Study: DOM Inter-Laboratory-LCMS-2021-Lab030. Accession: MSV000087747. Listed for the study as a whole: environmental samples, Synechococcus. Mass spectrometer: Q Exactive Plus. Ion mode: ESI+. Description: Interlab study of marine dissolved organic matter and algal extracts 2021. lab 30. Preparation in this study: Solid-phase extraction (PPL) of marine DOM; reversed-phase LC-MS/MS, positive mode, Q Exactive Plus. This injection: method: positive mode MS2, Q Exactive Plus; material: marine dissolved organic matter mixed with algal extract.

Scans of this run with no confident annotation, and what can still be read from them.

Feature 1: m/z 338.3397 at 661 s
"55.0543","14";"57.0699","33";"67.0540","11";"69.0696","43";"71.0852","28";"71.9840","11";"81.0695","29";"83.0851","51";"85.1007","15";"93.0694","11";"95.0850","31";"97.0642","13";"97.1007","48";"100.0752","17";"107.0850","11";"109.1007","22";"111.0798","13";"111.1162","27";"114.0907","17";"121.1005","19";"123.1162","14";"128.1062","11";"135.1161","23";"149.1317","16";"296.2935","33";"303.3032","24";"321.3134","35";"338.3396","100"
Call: C22H44NO+; most likely C22H43NO as [M+H]+. No structure assigned. Likely class: Fatty Acyls.
Peak assignments: 55.0543 = C4H7+; 57.0699 = C4H9+; 67.0540 = C5H7+; 69.0696 = C5H9+; 71.0852 = C5H11+; 81.0695 = C6H9+; 83.0851 = C6H11+; 85.1007 = C6H13+; 93.0694 = C7H9+; 95.0850 = C7H11+; 97.0642 = C6H9O+; 97.1007 = C7H13+; 100.0752 = C5H10NO+; 107.0850 = C8H11+; 109.1007 = C8H13+; 111.0798 = C7H11O+; 111.1162 = C8H15+; 114.0907 = C6H12NO+; 121.1005 = C9H13+; 123.1162 = C9H15+; 128.1062 = C7H14NO+; 135.1161 = C10H15+; 149.1317 = C11H17+; 296.2935 = C19H38NO+; 303.3032 = C22H39+; 321.3134 = C22H41O+; 338.3396 = C22H44NO+ (precursor)

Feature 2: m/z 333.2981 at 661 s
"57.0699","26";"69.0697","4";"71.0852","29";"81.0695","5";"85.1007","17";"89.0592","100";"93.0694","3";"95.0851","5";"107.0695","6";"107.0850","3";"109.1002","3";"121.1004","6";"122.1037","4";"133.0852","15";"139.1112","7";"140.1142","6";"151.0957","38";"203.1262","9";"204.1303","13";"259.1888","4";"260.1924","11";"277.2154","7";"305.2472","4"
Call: Tentatively 2-[2-(2-tridecoxyethoxy)ethoxy]ethanol, CCCCCCCCCCCCCOCCOCCOCCO or a related isomer (C19H40O4, [M+H]+). Likely class: Organooxygen compounds.
Structure candidates for C19H40O4 [M+H]+, most likely first: 2-[2-(2-tridecoxyethoxy)ethoxy]ethanol, CCCCCCCCCCCCCOCCOCCOCCO 60%; 2-[2-[2-(11-methyldodecoxy)ethoxy]ethoxy]ethanol, CC(C)CCCCCCCCCCOCCOCCOCCO 4%; something else 36%
Peak assignments: 57.0699 = C4H9+; 69.0697 = C5H9+; 71.0852 = C5H11+; 81.0695 = C6H9+; 85.1007 = C6H13+; 95.0851 = C7H11+; 107.0695 = C4H11O3+; 121.1004 = C9H13+; 139.1112 = C9H15O+; 151.0957 = C6H15O4+

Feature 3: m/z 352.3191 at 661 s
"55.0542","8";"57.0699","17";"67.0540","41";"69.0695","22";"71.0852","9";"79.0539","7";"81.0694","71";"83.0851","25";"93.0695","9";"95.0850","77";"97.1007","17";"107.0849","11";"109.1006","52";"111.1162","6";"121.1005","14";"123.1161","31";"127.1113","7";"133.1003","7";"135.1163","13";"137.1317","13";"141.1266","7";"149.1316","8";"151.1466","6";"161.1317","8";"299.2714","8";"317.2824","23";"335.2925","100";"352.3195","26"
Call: Tentatively the lipid FA 22:3 (C22H38O2, [M+NH4]+).
Peak assignments: 55.0542 = C4H7+; 57.0699 = C4H9+; 67.0540 = C5H7+; 69.0695 = C5H9+; 71.0852 = C5H11+; 79.0539 = C6H7+; 81.0694 = C6H9+; 83.0851 = C6H11+; 93.0695 = C7H9+; 95.0850 = C7H11+; 97.1007 = C7H13+; 107.0849 = C8H11+; 109.1006 = C8H13+; 111.1162 = C8H15+; 121.1005 = C9H13+; 123.1161 = C9H15+; 127.1113 = C8H15O+; 133.1003 = C10H13+; 135.1163 = C10H15+; 137.1317 = C10H17+; 141.1266 = C9H17O+; 149.1316 = C11H17+; 151.1466 = C11H19+; 161.1317 = C12H17+; 299.2714 = C22H35+; 317.2824 = C22H37O+; 335.2925 = C22H39O2+; 352.3195 = C22H42NO2+ (precursor)

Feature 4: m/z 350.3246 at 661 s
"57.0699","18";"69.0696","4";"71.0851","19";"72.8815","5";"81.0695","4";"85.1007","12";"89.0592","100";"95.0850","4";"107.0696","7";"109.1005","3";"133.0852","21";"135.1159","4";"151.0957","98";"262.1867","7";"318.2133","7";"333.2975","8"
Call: Tentatively 2-[2-(2-tridecoxyethoxy)ethoxy]ethanol, CCCCCCCCCCCCCOCCOCCOCCO or a related isomer (C19H40O4, [M+NH4]+). Likely class: Organooxygen compounds.
Structure candidates for C19H40O4 [M+NH4]+, most likely first: 2-[2-(2-tridecoxyethoxy)ethoxy]ethanol, CCCCCCCCCCCCCOCCOCCOCCO 57%; 2-[2-[2-(11-methyldodecoxy)ethoxy]ethoxy]ethanol, CC(C)CCCCCCCCCCOCCOCCOCCO 7%; something else 36%
Peak assignments: 57.0699 = C4H9+; 71.0851 = C5H11+; 81.0695 = C6H9+; 85.1007 = C6H13+; 107.0696 = C4H11O3+; 151.0957 = C6H15O4+; 333.2975 = C19H41O4+

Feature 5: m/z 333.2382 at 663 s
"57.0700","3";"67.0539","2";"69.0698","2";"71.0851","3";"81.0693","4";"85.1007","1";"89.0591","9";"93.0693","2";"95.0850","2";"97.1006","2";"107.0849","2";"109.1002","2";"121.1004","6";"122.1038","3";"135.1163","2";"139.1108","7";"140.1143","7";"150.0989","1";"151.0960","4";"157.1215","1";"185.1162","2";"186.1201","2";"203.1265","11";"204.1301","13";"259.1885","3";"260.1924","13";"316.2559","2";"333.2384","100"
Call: The ion is C19H34NaO3+. This ion alone may not settle the call.

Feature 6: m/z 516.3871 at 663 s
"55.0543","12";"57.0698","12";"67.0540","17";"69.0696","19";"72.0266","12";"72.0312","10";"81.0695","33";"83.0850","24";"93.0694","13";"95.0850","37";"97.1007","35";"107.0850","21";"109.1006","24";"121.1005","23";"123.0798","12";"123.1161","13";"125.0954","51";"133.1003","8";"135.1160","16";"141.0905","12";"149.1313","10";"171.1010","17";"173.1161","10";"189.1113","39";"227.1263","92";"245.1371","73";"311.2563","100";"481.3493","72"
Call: Ion formula probably C28H54NO7+.
Peak assignments: 55.0543 = C4H7+; 57.0698 = C4H9+; 67.0540 = C5H7+; 69.0696 = C5H9+; 81.0695 = C6H9+; 83.0850 = C6H11+; 93.0694 = C7H9+; 95.0850 = C7H11+; 97.1007 = C7H13+; 107.0850 = C8H11+; 109.1006 = C8H13+; 121.1005 = C9H13+; 123.0798 = C8H11O+; 123.1161 = C9H15+; 125.0954 = C8H13O+; 133.1003 = C10H13+; 135.1160 = C10H15+; 141.0905 = C8H13O2+; 149.1313 = C11H17+; 171.1010 = C9H15O3+; 173.1161 = C9H17O3+; 189.1113 = C9H17O4+; 227.1263 = C12H19O4+; 245.1371 = C12H21O5+; 311.2563 = C19H35O3+; 481.3493 = C28H49O6+

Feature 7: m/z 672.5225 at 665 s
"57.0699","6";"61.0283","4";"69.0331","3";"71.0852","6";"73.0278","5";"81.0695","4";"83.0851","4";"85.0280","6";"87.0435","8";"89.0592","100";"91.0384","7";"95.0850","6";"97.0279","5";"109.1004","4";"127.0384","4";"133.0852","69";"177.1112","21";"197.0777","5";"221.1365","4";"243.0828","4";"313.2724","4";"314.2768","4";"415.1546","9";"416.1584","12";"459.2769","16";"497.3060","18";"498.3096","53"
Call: Tentatively CCCCCCCCCCCCCCOCCOCCOCCOCCOCCOCCOCCOCCOCCOCCO or a related isomer (C34H70O11, [M+NH4]+).
Structure candidates for C34H70O11 [M+NH4]+, most likely first: CCCCCCCCCCCCCCOCCOCCOCCOCCOCCOCCOCCOCCOCCOCCO 26%; something else 74%
Peak assignments: 57.0699 = C4H9+; 61.0283 = C2H5O2+; 71.0852 = C5H11+; 73.0278 = C3H5O2+; 81.0695 = C6H9+; 85.0280 = C4H5O2+; 87.0435 = C4H7O2+; 89.0592 = C4H9O2+; 91.0384 = C3H7O3+; 95.0850 = C7H11+; 97.0279 = C5H5O2+; 109.1004 = C8H13+; 127.0384 = C6H7O3+; 133.0852 = C6H13O3+; 177.1112 = C8H17O4+; 313.2724 = C19H37O3+; 459.2769 = C20H43O11+

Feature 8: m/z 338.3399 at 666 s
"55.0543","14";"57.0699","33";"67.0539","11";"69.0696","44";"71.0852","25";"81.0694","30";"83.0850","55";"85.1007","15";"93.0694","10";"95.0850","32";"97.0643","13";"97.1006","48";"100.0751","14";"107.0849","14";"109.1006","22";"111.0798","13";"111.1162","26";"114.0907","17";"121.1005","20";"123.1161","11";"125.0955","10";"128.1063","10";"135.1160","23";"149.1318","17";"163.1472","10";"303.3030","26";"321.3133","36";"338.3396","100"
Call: C22H44NO+; most likely C22H43NO as [M+H]+. No structure assigned. Likely class: Fatty Acyls.
Peak assignments: 55.0543 = C4H7+; 57.0699 = C4H9+; 67.0539 = C5H7+; 69.0696 = C5H9+; 71.0852 = C5H11+; 81.0694 = C6H9+; 83.0850 = C6H11+; 85.1007 = C6H13+; 93.0694 = C7H9+; 95.0850 = C7H11+; 97.0643 = C6H9O+; 97.1006 = C7H13+; 100.0751 = C5H10NO+; 107.0849 = C8H11+; 109.1006 = C8H13+; 111.0798 = C7H11O+; 111.1162 = C8H15+; 114.0907 = C6H12NO+; 121.1005 = C9H13+; 123.1161 = C9H15+; 125.0955 = C8H13O+; 128.1063 = C7H14NO+; 135.1160 = C10H15+; 149.1318 = C11H17+; 163.1472 = C12H19+; 303.3030 = C22H39+; 321.3133 = C22H41O+; 338.3396 = C22H44NO+ (precursor)

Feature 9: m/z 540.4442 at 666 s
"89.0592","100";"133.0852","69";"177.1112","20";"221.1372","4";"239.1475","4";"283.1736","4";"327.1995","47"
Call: Tentatively CCCCCCCCCCCCCCOCCOCCOCCOCCOCCOCCOCCO or a related isomer (C28H58O8, [M+NH4]+). Likely class: Organooxygen compounds.
Structure candidates for C28H58O8 [M+NH4]+, most likely first: CCCCCCCCCCCCCCOCCOCCOCCOCCOCCOCCOCCO 61%; something else 39%
Peak assignments: 239.1475 = C10H23O6+; 327.1995 = C14H31O8+

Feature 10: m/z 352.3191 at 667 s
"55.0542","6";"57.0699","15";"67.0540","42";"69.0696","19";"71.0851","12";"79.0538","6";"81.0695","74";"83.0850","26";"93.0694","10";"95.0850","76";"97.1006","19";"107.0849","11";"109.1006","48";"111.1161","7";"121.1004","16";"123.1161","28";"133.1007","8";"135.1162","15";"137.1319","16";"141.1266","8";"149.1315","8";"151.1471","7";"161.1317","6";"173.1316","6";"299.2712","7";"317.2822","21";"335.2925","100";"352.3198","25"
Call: Tentatively the lipid FA 22:3 (C22H38O2, [M+NH4]+).
Peak assignments: 55.0542 = C4H7+; 57.0699 = C4H9+; 67.0540 = C5H7+; 69.0696 = C5H9+; 71.0851 = C5H11+; 79.0538 = C6H7+; 81.0695 = C6H9+; 83.0850 = C6H11+; 93.0694 = C7H9+; 95.0850 = C7H11+; 97.1006 = C7H13+; 107.0849 = C8H11+; 109.1006 = C8H13+; 111.1161 = C8H15+; 121.1004 = C9H13+; 123.1161 = C9H15+; 133.1007 = C10H13+; 135.1162 = C10H15+; 137.1319 = C10H17+; 141.1266 = C9H17O+; 149.1315 = C11H17+; 151.1471 = C11H19+; 161.1317 = C12H17+; 173.1316 = C13H17+; 299.2712 = C22H35+; 317.2822 = C22H37O+; 335.2925 = C22H39O2+; 352.3198 = C22H42NO2+ (precursor)

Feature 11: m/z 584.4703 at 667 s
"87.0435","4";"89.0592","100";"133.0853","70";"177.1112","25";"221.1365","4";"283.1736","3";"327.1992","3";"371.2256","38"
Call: Tentatively CCCCCCCCCCCCCCOCCOCCOCCOCCOCCOCCOCCOCCO or a related isomer (C30H62O9, [M+NH4]+). Likely class: Organooxygen compounds.
Structure candidates for C30H62O9 [M+NH4]+, most likely first: CCCCCCCCCCCCCCOCCOCCOCCOCCOCCOCCOCCOCCO 60%; something else 40%
Peak assignments: 89.0592 = C4H9O2+; 133.0853 = C6H13O3+; 177.1112 = C8H17O4+; 371.2256 = C16H35O9+

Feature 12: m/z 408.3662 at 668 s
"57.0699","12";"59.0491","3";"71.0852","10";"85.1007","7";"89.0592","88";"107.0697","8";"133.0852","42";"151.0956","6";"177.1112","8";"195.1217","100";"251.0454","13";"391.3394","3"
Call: Tentatively 2-[2-[2-(2-tetradecoxyethoxy)ethoxy]ethoxy]ethanol, CCCCCCCCCCCCCCOCCOCCOCCOCCO or a related isomer (C22H46O5, [M+NH4]+). Likely class: Organooxygen compounds.
Structure candidates for C22H46O5 [M+NH4]+, most likely first: 2-[2-[2-(2-tetradecoxyethoxy)ethoxy]ethoxy]ethanol, CCCCCCCCCCCCCCOCCOCCOCCOCCO 63%; something else 37%
Peak assignments: 57.0699 = C4H9+; 71.0852 = C5H11+; 85.1007 = C6H13+; 107.0697 = C4H11O3+; 151.0956 = C6H15O4+; 195.1217 = C8H19O5+

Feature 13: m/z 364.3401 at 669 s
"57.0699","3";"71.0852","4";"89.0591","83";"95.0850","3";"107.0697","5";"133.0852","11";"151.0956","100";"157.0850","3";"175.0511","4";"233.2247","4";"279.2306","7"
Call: Tentatively 2-[2-(2-tetradecoxyethoxy)ethoxy]ethanol, CCCCCCCCCCCCCCOCCOCCOCCO or a related isomer (C20H42O4, [M+NH4]+). Likely class: Organooxygen compounds.
Structure candidates for C20H42O4 [M+NH4]+, most likely first: 2-[2-(2-tetradecoxyethoxy)ethoxy]ethanol, CCCCCCCCCCCCCCOCCOCCOCCO 58%; something else 42%
Peak assignments: 107.0697 = C4H11O3+; 151.0956 = C6H15O4+

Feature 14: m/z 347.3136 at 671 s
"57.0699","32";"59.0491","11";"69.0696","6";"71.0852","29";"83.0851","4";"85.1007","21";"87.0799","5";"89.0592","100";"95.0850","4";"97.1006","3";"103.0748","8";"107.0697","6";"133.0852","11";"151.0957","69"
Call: Tentatively 2-[2-(2-tetradecoxyethoxy)ethoxy]ethanol, CCCCCCCCCCCCCCOCCOCCOCCO or a related isomer (C20H42O4, [M+H]+). Likely class: Organooxygen compounds.
Structure candidates for C20H42O4 [M+H]+, most likely first: 2-[2-(2-tetradecoxyethoxy)ethoxy]ethanol, CCCCCCCCCCCCCCOCCOCCOCCO 70%; something else 30%
Peak assignments: 57.0699 = C4H9+; 59.0491 = C3H7O+; 69.0696 = C5H9+; 71.0852 = C5H11+; 85.1007 = C6H13+; 87.0799 = C5H11O+; 103.0748 = C5H11O2+; 107.0697 = C4H11O3+; 151.0957 = C6H15O4+

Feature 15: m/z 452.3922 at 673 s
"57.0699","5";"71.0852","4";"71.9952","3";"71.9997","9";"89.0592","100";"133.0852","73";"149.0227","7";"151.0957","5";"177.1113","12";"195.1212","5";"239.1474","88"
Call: Likely CCCCCCCCCCCCCCOCCOCCOCCOCCOCCO or a close isomer (C24H50O6, [M+NH4]+). Likely class: Organooxygen compounds.
Structure candidates for C24H50O6 [M+NH4]+, most likely first: CCCCCCCCCCCCCCOCCOCCOCCOCCOCCO 74%; something else 26%
Peak assignments: 57.0699 = C4H9+; 151.0957 = C6H15O4+; 195.1212 = C8H19O5+; 239.1474 = C10H23O6+

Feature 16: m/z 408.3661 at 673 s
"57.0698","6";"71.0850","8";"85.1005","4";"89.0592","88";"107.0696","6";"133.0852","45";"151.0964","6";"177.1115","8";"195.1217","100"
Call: Tentatively 2-[2-[2-(2-tetradecoxyethoxy)ethoxy]ethoxy]ethanol, CCCCCCCCCCCCCCOCCOCCOCCOCCO or a related isomer (C22H46O5, [M+NH4]+). Likely class: Organooxygen compounds.
Structure candidates for C22H46O5 [M+NH4]+, most likely first: 2-[2-[2-(2-tetradecoxyethoxy)ethoxy]ethoxy]ethanol, CCCCCCCCCCCCCCOCCOCCOCCOCCO 64%; something else 36%
Peak assignments: 57.0698 = C4H9+; 71.0850 = C5H11+; 107.0696 = C4H11O3+; 151.0964 = C6H15O4+; 195.1217 = C8H19O5+

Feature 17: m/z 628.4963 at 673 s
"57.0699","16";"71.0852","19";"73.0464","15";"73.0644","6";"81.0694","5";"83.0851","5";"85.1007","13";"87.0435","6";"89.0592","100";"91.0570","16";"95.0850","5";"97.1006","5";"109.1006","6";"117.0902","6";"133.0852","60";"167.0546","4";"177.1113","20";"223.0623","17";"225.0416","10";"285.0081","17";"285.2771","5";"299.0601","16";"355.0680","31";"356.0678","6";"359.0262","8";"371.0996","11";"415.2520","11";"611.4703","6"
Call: C32H70NO10+; most likely C32H66O10 as [M+NH4]+. No structure assigned. Likely class: Organooxygen compounds. This scan alone may not settle the call.
Structure candidates for C32H66O10 [M+NH4]+, most likely first: CCCCCCCCCCCCCCOCCOCCOCCOCCOCCOCCOCCOCCOCCO 45%; something else 55%
Peak assignments: 57.0699 = C4H9+; 71.0852 = C5H11+; 73.0644 = C4H9O+; 81.0694 = C6H9+; 83.0851 = C6H11+; 85.1007 = C6H13+; 87.0435 = C4H7O2+; 89.0592 = C4H9O2+; 95.0850 = C7H11+; 97.1006 = C7H13+; 109.1006 = C8H13+; 117.0902 = C6H13O2+; 133.0852 = C6H13O3+; 167.0546 = C5H11O6+; 177.1113 = C8H17O4+; 285.2771 = C18H37O2+; 415.2520 = C18H39O10+; 611.4703 = C32H67O10+

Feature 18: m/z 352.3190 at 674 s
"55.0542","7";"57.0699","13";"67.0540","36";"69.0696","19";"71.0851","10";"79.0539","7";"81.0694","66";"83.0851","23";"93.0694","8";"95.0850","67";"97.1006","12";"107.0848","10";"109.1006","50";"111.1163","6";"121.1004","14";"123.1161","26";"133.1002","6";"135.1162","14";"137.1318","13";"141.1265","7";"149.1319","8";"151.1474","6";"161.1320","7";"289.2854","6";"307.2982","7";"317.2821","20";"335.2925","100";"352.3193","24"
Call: Tentatively the lipid FA 22:3 (C22H38O2, [M+NH4]+).
Peak assignments: 55.0542 = C4H7+; 57.0699 = C4H9+; 67.0540 = C5H7+; 69.0696 = C5H9+; 71.0851 = C5H11+; 79.0539 = C6H7+; 81.0694 = C6H9+; 83.0851 = C6H11+; 93.0694 = C7H9+; 95.0850 = C7H11+; 97.1006 = C7H13+; 107.0848 = C8H11+; 109.1006 = C8H13+; 111.1163 = C8H15+; 121.1004 = C9H13+; 123.1161 = C9H15+; 133.1002 = C10H13+; 135.1162 = C10H15+; 137.1318 = C10H17+; 141.1265 = C9H17O+; 149.1319 = C11H17+; 151.1474 = C11H19+; 161.1320 = C12H17+; 307.2982 = C21H39O+; 317.2821 = C22H37O+; 335.2925 = C22H39O2+; 352.3193 = C22H42NO2+ (precursor)

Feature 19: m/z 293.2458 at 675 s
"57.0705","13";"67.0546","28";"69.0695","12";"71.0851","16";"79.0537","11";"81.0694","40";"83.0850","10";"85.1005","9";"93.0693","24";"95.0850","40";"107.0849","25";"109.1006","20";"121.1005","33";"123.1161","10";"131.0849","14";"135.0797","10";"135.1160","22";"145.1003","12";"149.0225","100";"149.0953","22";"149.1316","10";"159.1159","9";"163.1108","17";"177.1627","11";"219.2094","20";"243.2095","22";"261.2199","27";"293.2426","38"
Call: The ion is C19H33O2+. Likely class: Fatty Acyls.
Peak assignments: 57.0705 = C4H9+; 67.0546 = C5H7+; 69.0695 = C5H9+; 71.0851 = C5H11+; 79.0537 = C6H7+; 81.0694 = C6H9+; 83.0850 = C6H11+; 85.1005 = C6H13+; 93.0693 = C7H9+; 95.0850 = C7H11+; 107.0849 = C8H11+; 109.1006 = C8H13+; 121.1005 = C9H13+; 123.1161 = C9H15+; 131.0849 = C10H11+; 135.0797 = C9H11O+; 135.1160 = C10H15+; 145.1003 = C11H13+; 149.0953 = C10H13O+; 149.1316 = C11H17+; 159.1159 = C12H15+; 163.1108 = C11H15O+; 177.1627 = C13H21+; 219.2094 = C16H27+; 243.2095 = C18H27+; 261.2199 = C18H29O+; 293.2426 = C19H33O2+ (precursor)
